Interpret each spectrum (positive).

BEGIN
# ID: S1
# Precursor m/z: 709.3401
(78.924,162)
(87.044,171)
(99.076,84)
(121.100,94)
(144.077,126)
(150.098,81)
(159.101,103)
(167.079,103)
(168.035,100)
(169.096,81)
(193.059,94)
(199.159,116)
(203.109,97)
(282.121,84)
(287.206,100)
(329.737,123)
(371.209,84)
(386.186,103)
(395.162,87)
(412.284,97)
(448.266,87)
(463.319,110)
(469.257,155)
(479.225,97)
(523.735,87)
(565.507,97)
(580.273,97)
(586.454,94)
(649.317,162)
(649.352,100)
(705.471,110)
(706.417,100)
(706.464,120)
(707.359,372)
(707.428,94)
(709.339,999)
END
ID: Best ion formula, uncertain: C34H54NaO14+. This scan alone may not settle the call. Elutes at 6.0 min.

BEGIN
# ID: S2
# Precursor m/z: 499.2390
(83.082,62)
(105.045,64)
(110.070,66)
(119.076,60)
(123.078,73)
(123.114,80)
(177.116,73)
(184.071,133)
(205.929,71)
(233.188,110) = C16H25O+
(238.098,310)
(238.298,71)
(255.122,60)
(265.081,69)
(276.107,66)
(279.170,71) = C15H23N2O3+
(284.154,77)
(291.108,69)
(306.127,124)
(320.152,77)
(328.307,69)
(333.109,73)
(338.149,203)
(339.162,88)
(380.201,999) = C24H27FNO2+
(381.202,201)
(382.218,84)
(406.185,122)
(407.185,210)
(415.183,82)
(425.192,69)
(433.193,157)
(497.262,225)
(497.303,186)
(497.345,108)
(499.235,944) = precursor
END
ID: C31H32FN2O3+; most likely C31H31FN2O3 as [M+H]+. No structure assigned. This scan alone may not settle the call. (p = 0.77). Elutes at 6.0 min.
Chance of each structure for C31H31FN2O3 [M+H]+: CC(C)c1c(C(=O)Nc2ccccc2)c(-c2ccccc2)c(-c2ccc(F)cc2)n1CCC1OCCO1 (0.28); CC(C)c1c(C(=O)Nc2ccccc2)c(-c2ccccc2)c(-c2ccc(F)cc2)n1CCCCC(=O)O (0.12); Cc1c(C(=O)Nc2ccccc2)c(-c2ccccc2)c(-c2ccc(F)cc2)n1CCC1CC(O)CCO1 (0.08); Cc1c(C(=O)Nc2ccccc2)c(-c2ccccc2)c(-c2ccc(F)cc2)n1CCC1CCCC(O)O1 (0.03); CCOC(=O)CCn1c(-c2ccc(F)cc2)c(-c2ccccc2)c(C(=O)Nc2ccccc2)c1C(C)C (0.03); something else (0.46)

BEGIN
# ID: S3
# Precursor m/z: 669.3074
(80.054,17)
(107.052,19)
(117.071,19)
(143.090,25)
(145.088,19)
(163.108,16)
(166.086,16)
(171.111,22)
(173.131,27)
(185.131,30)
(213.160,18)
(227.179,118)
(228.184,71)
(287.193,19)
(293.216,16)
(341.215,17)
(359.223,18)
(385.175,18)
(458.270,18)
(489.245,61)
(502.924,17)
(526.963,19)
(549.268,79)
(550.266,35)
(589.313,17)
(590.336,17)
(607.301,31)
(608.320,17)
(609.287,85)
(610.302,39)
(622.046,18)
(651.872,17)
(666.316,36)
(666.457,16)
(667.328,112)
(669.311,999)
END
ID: Mass differences fit C2H4O2 to 609.287, C6H12O6 to 489.245. Fragments with one fitting formula: 173.131 C13H17+. Formula: undetermined. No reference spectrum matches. Elutes at 5.8 min.

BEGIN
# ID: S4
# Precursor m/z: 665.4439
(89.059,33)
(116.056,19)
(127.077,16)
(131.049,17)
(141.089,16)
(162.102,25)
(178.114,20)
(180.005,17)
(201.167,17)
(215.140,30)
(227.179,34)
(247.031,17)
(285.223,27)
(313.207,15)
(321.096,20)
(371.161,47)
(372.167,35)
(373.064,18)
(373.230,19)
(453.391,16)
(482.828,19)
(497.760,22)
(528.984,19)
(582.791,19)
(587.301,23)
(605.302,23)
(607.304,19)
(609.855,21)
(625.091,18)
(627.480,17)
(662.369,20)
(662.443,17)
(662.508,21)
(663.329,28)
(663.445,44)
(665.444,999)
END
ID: Best ion formula, uncertain: C32H66NaO12+. This ion alone may not settle the call. Elutes at 5.9 min.

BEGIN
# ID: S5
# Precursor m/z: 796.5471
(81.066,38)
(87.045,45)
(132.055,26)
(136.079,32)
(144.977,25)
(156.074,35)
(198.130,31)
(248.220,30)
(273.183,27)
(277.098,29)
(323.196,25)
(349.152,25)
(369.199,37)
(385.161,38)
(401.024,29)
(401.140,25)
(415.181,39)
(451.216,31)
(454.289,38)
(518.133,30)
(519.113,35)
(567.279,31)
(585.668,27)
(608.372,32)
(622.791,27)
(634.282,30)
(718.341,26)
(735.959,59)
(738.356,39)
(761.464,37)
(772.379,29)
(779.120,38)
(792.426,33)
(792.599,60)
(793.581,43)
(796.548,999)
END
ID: Best ion formula, uncertain: C42H80NNaO9P+. This ion alone may not settle the call. Elutes at 5.9 min.

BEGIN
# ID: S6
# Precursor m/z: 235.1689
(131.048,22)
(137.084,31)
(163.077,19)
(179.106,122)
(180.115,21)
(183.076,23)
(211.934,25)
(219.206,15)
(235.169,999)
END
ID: Best ion formula, uncertain: C15H23O2+. Elutes at 6.0 min.

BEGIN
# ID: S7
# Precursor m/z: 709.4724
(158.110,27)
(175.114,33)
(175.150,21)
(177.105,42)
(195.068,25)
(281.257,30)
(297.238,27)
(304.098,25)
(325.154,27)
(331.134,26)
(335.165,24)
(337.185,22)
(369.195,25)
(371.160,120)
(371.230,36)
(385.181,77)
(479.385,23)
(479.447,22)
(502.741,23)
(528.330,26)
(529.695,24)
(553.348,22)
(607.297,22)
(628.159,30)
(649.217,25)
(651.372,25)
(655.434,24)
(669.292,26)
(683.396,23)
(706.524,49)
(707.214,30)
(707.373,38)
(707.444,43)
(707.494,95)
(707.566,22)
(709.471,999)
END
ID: Best ion formula, uncertain: C34H70NaO13+. This ion alone may not settle the call. Elutes at 5.9 min.

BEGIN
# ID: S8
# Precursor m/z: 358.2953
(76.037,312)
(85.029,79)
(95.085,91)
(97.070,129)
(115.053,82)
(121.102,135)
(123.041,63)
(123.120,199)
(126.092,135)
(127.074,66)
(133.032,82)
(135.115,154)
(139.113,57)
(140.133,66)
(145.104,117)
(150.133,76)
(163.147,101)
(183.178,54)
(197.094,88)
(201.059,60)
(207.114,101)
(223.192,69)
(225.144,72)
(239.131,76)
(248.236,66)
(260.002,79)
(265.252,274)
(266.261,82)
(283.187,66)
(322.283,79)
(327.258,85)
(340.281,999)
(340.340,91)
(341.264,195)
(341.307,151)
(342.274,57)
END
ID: Composition C20H40NO4+; not identified further. Elutes at 5.9 min.

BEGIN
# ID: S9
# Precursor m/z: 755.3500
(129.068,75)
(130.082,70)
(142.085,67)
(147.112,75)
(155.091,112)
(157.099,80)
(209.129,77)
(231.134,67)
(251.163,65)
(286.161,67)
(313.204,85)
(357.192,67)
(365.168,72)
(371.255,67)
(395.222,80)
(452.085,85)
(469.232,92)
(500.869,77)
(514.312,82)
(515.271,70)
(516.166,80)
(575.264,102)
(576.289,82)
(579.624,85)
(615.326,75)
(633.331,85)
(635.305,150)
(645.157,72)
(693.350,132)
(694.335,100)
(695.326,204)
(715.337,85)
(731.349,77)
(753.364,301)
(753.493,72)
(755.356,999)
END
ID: Mass differences fit C2H4O2 to 695.326. Fragments with one fitting formula: 155.091 C6H11N4O+. Formula: undetermined. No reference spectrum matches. Elutes at 5.8 min.

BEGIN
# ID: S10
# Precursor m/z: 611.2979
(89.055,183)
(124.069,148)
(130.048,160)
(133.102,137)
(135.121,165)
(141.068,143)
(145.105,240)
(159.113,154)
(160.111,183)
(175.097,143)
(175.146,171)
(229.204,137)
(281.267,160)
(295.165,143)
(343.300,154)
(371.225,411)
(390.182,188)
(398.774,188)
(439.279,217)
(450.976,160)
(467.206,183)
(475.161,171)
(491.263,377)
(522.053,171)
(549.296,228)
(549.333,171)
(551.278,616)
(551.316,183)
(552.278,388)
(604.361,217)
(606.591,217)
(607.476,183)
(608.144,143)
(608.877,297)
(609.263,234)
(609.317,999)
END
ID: Mass differences fit C2H4O2 to 551.278. Fragments with one fitting formula: 160.111 C11H14N+. Formula: undetermined. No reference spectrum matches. Elutes at 5.9 min.

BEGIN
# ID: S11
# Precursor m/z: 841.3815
(115.053,37) = C9H7+
(117.073,37)
(121.101,35) = C9H13+
(128.058,38)
(139.107,52)
(145.097,86) = C6H13N2O2+
(147.071,38)
(149.127,35) = C6H17N2O2+
(225.159,52)
(263.179,35) = C20H23+
(265.116,38)
(279.211,127) = C10H27N6O3+
(280.208,48)
(339.231,109) = C23H31O2+
(385.189,50)
(390.240,37)
(435.247,38)
(469.203,33)
(482.256,56)
(499.245,33)
(539.292,52)
(547.337,37)
(601.296,48)
(602.297,33)
(635.653,41)
(652.660,38)
(661.322,65)
(721.338,108)
(745.358,35) = C36H50N8NaO8+ (C5H4O2 lost)
(779.383,54) = C40H52N8NaO7+ (CH2O3 lost)
(781.362,217)
(782.368,80)
(783.362,65) = C40H52N6NaO9+ (CH2N2O lost)
(839.388,145)
(839.584,36)
(841.384,999) = precursor
END
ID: Best ion formula, uncertain: C41H54N8NaO10+. This scan alone may not settle the call. (p = 0.78). Elutes at 6.0 min.

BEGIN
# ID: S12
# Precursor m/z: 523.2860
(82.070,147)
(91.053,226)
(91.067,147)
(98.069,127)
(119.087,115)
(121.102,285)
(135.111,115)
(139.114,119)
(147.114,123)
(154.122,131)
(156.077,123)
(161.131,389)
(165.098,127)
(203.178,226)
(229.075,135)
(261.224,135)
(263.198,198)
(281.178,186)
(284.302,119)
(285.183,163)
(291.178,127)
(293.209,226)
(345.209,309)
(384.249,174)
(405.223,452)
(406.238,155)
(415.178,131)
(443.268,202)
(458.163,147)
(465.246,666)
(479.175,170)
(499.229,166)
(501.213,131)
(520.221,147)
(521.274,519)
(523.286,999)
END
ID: Best ion formula, uncertain: C26H44NaO9+. This scan alone may not settle the call. Elutes at 5.9 min.

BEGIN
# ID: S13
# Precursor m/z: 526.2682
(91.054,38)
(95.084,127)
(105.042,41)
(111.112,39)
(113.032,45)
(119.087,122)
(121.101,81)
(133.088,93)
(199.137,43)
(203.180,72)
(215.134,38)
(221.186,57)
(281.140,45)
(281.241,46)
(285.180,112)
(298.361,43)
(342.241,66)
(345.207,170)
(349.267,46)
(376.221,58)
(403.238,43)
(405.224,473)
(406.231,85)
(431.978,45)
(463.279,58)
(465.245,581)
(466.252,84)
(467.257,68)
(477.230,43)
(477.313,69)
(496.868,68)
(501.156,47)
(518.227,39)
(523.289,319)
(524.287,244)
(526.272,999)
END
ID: Fragments with one fitting formula: 121.101 C9H13+, 95.084 C7H11+, 91.054 C7H7+. Formula: undetermined. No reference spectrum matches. Elutes at 5.9 min.

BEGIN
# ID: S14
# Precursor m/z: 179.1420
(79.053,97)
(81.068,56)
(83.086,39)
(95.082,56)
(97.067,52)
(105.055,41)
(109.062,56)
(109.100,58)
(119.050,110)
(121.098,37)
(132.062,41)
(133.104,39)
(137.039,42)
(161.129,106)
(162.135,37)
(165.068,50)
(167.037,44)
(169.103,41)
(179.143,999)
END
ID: Best ion formula, uncertain: C12H19O+. May be an in-source fragment. Elutes at 6.1 min.

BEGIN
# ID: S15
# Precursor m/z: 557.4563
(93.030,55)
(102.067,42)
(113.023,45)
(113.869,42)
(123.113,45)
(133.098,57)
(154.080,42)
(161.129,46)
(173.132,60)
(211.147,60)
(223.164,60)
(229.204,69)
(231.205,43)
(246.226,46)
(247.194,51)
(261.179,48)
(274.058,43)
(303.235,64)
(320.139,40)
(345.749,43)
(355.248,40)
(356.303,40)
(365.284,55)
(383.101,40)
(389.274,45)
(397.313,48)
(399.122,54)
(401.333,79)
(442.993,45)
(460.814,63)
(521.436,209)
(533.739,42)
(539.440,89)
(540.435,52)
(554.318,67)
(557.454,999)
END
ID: Best ion formula, uncertain: C36H61O4+. Elutes at 6.0 min.

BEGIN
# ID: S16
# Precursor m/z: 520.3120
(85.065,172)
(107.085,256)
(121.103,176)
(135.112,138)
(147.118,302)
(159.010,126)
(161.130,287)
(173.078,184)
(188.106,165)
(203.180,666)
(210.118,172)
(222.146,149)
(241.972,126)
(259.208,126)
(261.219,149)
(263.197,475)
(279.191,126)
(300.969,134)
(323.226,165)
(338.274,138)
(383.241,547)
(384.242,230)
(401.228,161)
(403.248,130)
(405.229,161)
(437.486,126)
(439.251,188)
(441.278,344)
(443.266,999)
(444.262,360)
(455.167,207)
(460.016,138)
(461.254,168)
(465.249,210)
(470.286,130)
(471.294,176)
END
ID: Best ion formula, uncertain: C25H46NO10+. This scan alone may not settle the call. Elutes at 5.9 min.

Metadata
Source: Homo sapiens
Instrument: maXis
Study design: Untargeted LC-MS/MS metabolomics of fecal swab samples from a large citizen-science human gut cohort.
Material: feces
Extract: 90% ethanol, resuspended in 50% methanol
Study: AmericanGut3K dataset
